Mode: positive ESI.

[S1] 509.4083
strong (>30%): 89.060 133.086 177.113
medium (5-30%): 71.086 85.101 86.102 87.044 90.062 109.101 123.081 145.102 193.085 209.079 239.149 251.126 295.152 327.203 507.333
Tentative composition C27H57O8+. Confidence 0.56. It comes off at 429 s.
Annotated peaks: m/z 71.086 C5H11+; m/z 85.101 C6H13+; m/z 87.044 C4H7O2+; m/z 109.101 C8H13+; m/z 145.102 C11H13+; m/z 193.085 C11H13O3+; m/z 239.149 C10H23O6+; m/z 327.203 C14H31O8+

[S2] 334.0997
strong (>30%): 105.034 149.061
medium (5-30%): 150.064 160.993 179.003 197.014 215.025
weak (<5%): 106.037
Formula: undetermined. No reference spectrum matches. It comes off at 361 s.

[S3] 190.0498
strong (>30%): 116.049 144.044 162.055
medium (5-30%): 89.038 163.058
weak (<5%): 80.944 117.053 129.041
[M+H]+ of C10H7NO3, probably Kynurenic acid, O=C(O)c1cc(=O)c2ccccc2[nH]1. Class: Quinolines and derivatives. Confidence 0.78. It comes off at 83 s.
Annotated peaks: m/z 89.038 C7H5+; m/z 116.049 C8H6N+ loss of C2H2O3; m/z 144.044 C9H6NO+ loss of CH2O2; m/z 162.055 C9H8NO2+ loss of CO
Candidates for C10H7NO3 [M+H]+, with the chance of each: Kynurenic acid, O=C(O)c1cc(=O)c2ccccc2[nH]1, p=0.78; 8-hydroxy-2-quinolinecarboxylic acid, O=C(O)c1ccc2cccc(O)c2n1, p=0.05; something else, p=0.17

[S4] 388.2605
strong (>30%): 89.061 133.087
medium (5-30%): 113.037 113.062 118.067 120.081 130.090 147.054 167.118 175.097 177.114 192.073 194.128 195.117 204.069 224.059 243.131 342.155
[M+NH4]+ of C16H34O9, probably Octaethylene glycol, OCCOCCOCCOCCOCCOCCOCCOCCO. Class: Organooxygen compounds. This scan alone may not settle the call. Confidence 0.85. It comes off at 208 s.
Annotated peaks: m/z 89.061 C4H9O2+ from *CCOCCO; m/z 133.087 C6H13O3+ from *CCOCCOCCO; m/z 175.097 C8H15O4+; m/z 177.114 C8H17O4+ from *CCOCCOCCOCCO; m/z 195.117 C15H15+
Candidates for C16H34O9 [M+NH4]+, with the chance of each: Octaethylene glycol, OCCOCCOCCOCCOCCOCCOCCOCCO, p=0.85; something else, p=0.15

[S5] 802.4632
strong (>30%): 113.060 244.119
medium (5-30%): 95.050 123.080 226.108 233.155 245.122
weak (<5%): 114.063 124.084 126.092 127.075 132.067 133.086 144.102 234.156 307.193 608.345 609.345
Likely formula C40H67NO15 ([M+H]+, ion C40H68NO15+). Class: Organooxygen compounds. Confidence 0.84. It comes off at 327 s.
Annotated peaks: m/z 95.050 C6H7O+; m/z 113.060 C6H9O2+; m/z 144.102 C7H14NO2+; m/z 226.108 C11H16NO4+; m/z 233.155 C15H21O2+; m/z 244.119 C11H18NO5+

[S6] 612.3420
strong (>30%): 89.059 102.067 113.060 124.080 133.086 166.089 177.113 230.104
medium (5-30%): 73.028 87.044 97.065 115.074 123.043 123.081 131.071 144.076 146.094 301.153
By mass alone: 89.059 C4H9O2+, 87.044 C4H7O2+, 73.028 C3H5O2+. Possible markers: 89.059 (polyethylene glycol unit). Formula: undetermined. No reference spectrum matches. It comes off at 318 s.

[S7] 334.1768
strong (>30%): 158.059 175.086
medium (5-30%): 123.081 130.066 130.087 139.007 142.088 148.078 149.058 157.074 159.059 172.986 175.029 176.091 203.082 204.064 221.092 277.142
Likely formula C17H23N3O4 ([M+H]+, ion C17H24N3O4+). Class: Carboxylic acids and derivatives. Confidence 0.78. It comes off at 65 s.
Annotated peaks: m/z 130.066 C9H8N+; m/z 130.087 C6H12NO2+; m/z 142.088 C7H12NO2+; m/z 148.078 C9H10NO+; m/z 149.058 C4H9N2O4+; m/z 158.059 C10H8NO+; m/z 175.086 C10H11N2O+; m/z 203.082 C11H11N2O2+; m/z 204.064 C11H10NO3+; m/z 221.092 C11H13N2O3+
Candidates for C17H23N3O4 [M+H]+, with the chance of each: CC(C)CC(NC(=O)C(N)CC1C(=O)Nc2ccccc21)C(=O)O, p=0.11; CC(C)CC(N)C(=O)NC(CC1C(=O)Nc2ccccc21)C(=O)O (in silico), p=0.04; something else, p=0.85

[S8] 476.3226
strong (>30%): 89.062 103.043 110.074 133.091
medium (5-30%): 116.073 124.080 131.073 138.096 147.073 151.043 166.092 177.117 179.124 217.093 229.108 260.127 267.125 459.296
Neutral losses: NH3 to 459.296. By mass alone: 116.073 C5H10NO2+. Formula: undetermined. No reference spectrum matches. It comes off at 224 s.

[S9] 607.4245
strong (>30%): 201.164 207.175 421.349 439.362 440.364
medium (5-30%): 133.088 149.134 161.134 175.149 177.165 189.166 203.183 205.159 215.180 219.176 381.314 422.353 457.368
Likely formula C35H58O8 ([M+H]+, ion C35H59O8+). Class: Prenol lipids. This scan alone may not settle the call. Confidence 0.87. It comes off at 333 s.
Annotated peaks: m/z 149.134 C11H17+; m/z 161.134 C12H17+; m/z 175.149 C13H19+; m/z 177.165 C13H21+; m/z 189.166 C14H21+; m/z 201.164 C15H21+; m/z 203.183 C15H23+; m/z 205.159 C14H21O+; m/z 207.175 C14H23O+; m/z 215.180 C16H23+; m/z 219.176 C15H23O+; m/z 381.314 C27H41O+; m/z 439.362 C30H47O2+; m/z 457.368 C30H49O3+

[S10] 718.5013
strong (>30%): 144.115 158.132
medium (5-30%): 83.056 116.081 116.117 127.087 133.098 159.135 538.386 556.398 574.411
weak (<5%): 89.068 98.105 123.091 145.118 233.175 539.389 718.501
By mass alone: 116.117 C5H14N3+. Ranked ion formulas (unconfirmed): C40H68N3O8+, score 0.14. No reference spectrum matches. It comes off at 261 s.

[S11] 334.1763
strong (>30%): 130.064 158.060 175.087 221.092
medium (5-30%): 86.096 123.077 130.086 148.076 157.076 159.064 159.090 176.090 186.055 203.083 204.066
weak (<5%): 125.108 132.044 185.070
Likely formula C17H23N3O4 ([M+H]+, ion C17H24N3O4+). Class: Carboxylic acids and derivatives. Confidence 0.80. It comes off at 70 s.
Annotated peaks: m/z 86.096 C5H12N+; m/z 130.086 C6H12NO2+; m/z 132.044 C8H6NO+; m/z 148.076 C9H10NO+; m/z 157.076 C10H9N2+; m/z 158.060 C10H8NO+; m/z 175.087 C10H11N2O+; m/z 186.055 C11H8NO2+; m/z 203.083 C11H11N2O2+; m/z 204.066 C11H10NO3+; m/z 221.092 C11H13N2O3+
Candidates for C17H23N3O4 [M+H]+, with the chance of each: CC(C)CC(NC(=O)C(N)CC1C(=O)Nc2ccccc21)C(=O)O, p=0.11; CC(C)CC(N)C(=O)NC(CC1C(=O)Nc2ccccc21)C(=O)O (in silico), p=0.04; something else, p=0.85

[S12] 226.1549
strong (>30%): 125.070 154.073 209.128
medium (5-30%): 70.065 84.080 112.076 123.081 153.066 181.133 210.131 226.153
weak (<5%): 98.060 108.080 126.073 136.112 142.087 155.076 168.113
Likely formula C11H19N3O2 ([M+H]+, ion C11H20N3O2+). Class: Carboxylic acids and derivatives. Confidence 0.80. It comes off at 28 s.
Annotated peaks: m/z 70.065 C4H8N+; m/z 84.080 C5H10N+; m/z 98.060 C5H8NO+; m/z 108.080 C7H10N+; m/z 112.076 C6H10NO+; m/z 125.070 C6H9N2O+; m/z 136.112 C9H14N+ loss of C2H6N2O2; m/z 153.066 C7H9N2O2+ loss of C4H11N; m/z 168.113 C8H14N3O+ loss of C3H6O; m/z 181.133 C10H17N2O+ loss of CH3NO; m/z 209.128 C11H17N2O2+ loss of NH3
Candidates for C11H19N3O2 [M+H]+, with the chance of each: NCCCCC1NC(=O)C2CCCN2C1=O, p=0.30; something else, p=0.70

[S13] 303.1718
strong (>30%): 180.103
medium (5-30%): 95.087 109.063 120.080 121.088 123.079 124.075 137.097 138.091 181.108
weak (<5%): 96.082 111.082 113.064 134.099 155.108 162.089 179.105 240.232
Tentative composition C17H23N2O3+. Confidence 0.53. It comes off at 326 s.
Annotated peaks: m/z 95.087 C7H11+; m/z 109.063 C7H9O+; m/z 120.080 C8H10N+; m/z 124.075 C7H10NO+; m/z 137.097 C9H13O+; m/z 138.091 C8H12NO+; m/z 180.103 C10H14NO2+

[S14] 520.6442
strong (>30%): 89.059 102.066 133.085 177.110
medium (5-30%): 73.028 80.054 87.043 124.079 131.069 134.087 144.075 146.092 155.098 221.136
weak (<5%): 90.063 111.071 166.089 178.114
By mass alone: 89.059 C4H9O2+, 87.043 C4H7O2+, 73.028 C3H5O2+. Possible markers: 89.059 (polyethylene glycol unit). Formula: undetermined. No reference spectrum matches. It comes off at 275 s.

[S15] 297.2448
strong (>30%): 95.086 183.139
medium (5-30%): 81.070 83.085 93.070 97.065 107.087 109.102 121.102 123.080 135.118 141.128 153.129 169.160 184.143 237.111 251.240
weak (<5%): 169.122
Tentative composition C18H33O3+. Confidence 0.90. It comes off at 415 s.
Annotated peaks: m/z 81.070 C6H9+; m/z 83.085 C6H11+; m/z 93.070 C7H9+; m/z 95.086 C7H11+; m/z 97.065 C6H9O+; m/z 107.087 C8H11+; m/z 109.102 C8H13+; m/z 121.102 C9H13+; m/z 135.118 C10H15+; m/z 141.128 C9H17O+; m/z 153.129 C10H17O+; m/z 169.122 C10H17O2+; m/z 169.160 C11H21O+; m/z 183.139 C11H19O2+; m/z 251.240 C17H31O+ loss of CH2O2

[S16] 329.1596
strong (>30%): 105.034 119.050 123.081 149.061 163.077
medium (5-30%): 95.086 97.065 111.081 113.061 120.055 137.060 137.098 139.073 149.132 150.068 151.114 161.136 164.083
Tentative composition C16H25O7+. This ion alone may not settle the call. Confidence 0.55. It comes off at 376 s.
Annotated peaks: m/z 95.086 C7H11+; m/z 97.065 C6H9O+; m/z 105.034 C7H5O+; m/z 111.081 C7H11O+; m/z 113.061 C6H9O2+; m/z 119.050 C8H7O+; m/z 137.060 C8H9O2+; m/z 137.098 C9H13O+; m/z 149.061 C9H9O2+; m/z 149.132 C11H17+; m/z 151.114 C10H15O+; m/z 163.077 C10H11O2+

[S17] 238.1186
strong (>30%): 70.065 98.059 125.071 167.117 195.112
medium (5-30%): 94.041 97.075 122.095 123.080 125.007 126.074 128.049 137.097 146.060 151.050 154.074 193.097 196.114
Tentative composition C11H16N3O3+. Confidence 0.68. It comes off at 32 s.
Annotated peaks: m/z 70.065 C4H8N+; m/z 94.041 C4H4N3+; m/z 97.075 C5H9N2+; m/z 98.059 C5H8NO+; m/z 122.095 C8H12N+; m/z 125.071 C6H9N2O+; m/z 128.049 C9H6N+; m/z 137.097 C9H13O+; m/z 146.060 C9H8NO+ loss of C2H8N2O2; m/z 151.050 C7H7N2O2+ loss of C4H9NO; m/z 167.117 C9H15N2O+ loss of C2HNO2; m/z 193.097 C10H13N2O2+ loss of CH3NO; m/z 195.112 C10H15N2O2+ loss of HNCO

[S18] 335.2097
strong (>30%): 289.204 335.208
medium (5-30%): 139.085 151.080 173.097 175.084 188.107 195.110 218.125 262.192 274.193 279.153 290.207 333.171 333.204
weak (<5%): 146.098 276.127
Neutral losses: CH2O2 to 289.204. Ranked ion formulas (unconfirmed): C17H27N4O3+, score 0.22. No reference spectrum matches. It comes off at 192 s.

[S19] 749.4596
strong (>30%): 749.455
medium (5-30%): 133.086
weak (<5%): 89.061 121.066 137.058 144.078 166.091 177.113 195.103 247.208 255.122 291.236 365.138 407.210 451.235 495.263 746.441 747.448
By mass alone: 89.061 C4H9O2+. Possible markers: 89.061 (polyethylene glycol unit). Formula: undetermined. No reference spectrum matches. It comes off at 404 s.

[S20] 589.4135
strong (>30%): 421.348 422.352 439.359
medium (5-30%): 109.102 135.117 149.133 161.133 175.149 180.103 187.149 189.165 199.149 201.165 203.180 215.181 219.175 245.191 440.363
Likely formula C35H56O7 ([M+H]+, ion C35H57O7+). Confidence 0.78. It comes off at 332 s.
Annotated peaks: m/z 109.102 C8H13+; m/z 135.117 C10H15+; m/z 149.133 C11H17+; m/z 161.133 C12H17+; m/z 175.149 C13H19+; m/z 187.149 C14H19+; m/z 189.165 C14H21+; m/z 199.149 C15H19+; m/z 201.165 C15H21+; m/z 203.180 C15H23+; m/z 215.181 C16H23+; m/z 219.175 C15H23O+; m/z 245.191 C17H25O+; m/z 421.348 C30H45O+; m/z 439.359 C30H47O2+

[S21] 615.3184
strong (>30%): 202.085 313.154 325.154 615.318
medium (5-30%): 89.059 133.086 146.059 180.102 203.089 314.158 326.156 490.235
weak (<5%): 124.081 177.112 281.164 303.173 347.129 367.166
[M+Na]+ of C33H44N4O6; best candidate, uncertain: Urobilinogen, CCC1=C(C)C(Cc2[nH]c(Cc3[nH]c(CC4NC(=O)C(C)=C4CC)c(C)c3CCC(=O)O)c(CCC(=O)O)c2C)NC1=O. Class: Tetrapyrroles and derivatives. Confidence 0.54. It comes off at 326 s.
Candidates for C33H44N4O6 [M+Na]+, with the chance of each: Urobilinogen, CCC1=C(C)C(Cc2[nH]c(Cc3[nH]c(CC4NC(=O)C(C)=C4CC)c(C)c3CCC(=O)O)c(CCC(=O)O)c2C)NC1=O, p=0.54; CCC1=C(C)C(Cc2[nH]c(Cc3[nH]c(CC4NC(=O)C(CC)=C4C)c(C)c3CCC(=O)O)c(CCC(=O)O)c2C)NC1=O, p=0.16; something else, p=0.30

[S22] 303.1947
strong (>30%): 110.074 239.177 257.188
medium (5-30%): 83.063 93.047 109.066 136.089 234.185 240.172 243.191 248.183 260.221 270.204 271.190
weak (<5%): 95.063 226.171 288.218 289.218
Neutral losses: CH2O2 to 257.188, CH2O2 + H2O to 239.177. Ranked ion formulas (unconfirmed): C14H27N2O5+, score 0.30. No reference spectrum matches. It comes off at 219 s.

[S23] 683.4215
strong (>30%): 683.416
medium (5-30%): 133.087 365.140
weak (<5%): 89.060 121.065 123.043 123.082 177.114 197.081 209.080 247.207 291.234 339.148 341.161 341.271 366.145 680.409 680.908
By mass alone: 89.060 C4H9O2+. Possible markers: 89.060 (polyethylene glycol unit). Ranked ion formulas (unconfirmed): C40H59O9+, score 0.23. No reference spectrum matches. It comes off at 406 s.

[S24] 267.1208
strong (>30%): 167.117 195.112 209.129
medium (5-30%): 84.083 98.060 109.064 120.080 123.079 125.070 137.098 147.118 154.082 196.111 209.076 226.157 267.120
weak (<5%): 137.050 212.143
By mass alone: 137.098 C9H13O+, 84.083 C5H10N+. Formula: undetermined. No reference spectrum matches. It comes off at 68 s.

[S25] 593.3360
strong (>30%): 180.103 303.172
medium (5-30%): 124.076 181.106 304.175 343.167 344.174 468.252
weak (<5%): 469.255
Tentative composition C33H45N4O6+. This ion alone may not settle the call. Confidence 0.55. It comes off at 324 s.
Annotated peaks: m/z 124.076 C7H10NO+; m/z 180.103 C10H14NO2+; m/z 303.172 C17H23N2O3+

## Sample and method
Sample origin: Homo sapiens
Acquired on: maXis
Sample metadata: method: C18 RP-UHPLC, positive ESI, Bruker maXis Impact HD; extract: 90% ethanol, resuspended in 50% methanol; material: feces (swab extract)
Data set: feeding study
